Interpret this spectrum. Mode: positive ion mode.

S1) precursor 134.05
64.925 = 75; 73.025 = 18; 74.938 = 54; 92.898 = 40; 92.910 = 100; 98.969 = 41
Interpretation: Reads as inorganic or metal-containing ion. A better scan would help confirm this. tR 635 s.

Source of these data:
Sample origin: Mus musculus
Acquired on: ABI Sciex 5600 TripleTOF
Treatment: none (chow diet)
Genotype: Ahr heterozygous (Ahr+/-)
Material: serum
Run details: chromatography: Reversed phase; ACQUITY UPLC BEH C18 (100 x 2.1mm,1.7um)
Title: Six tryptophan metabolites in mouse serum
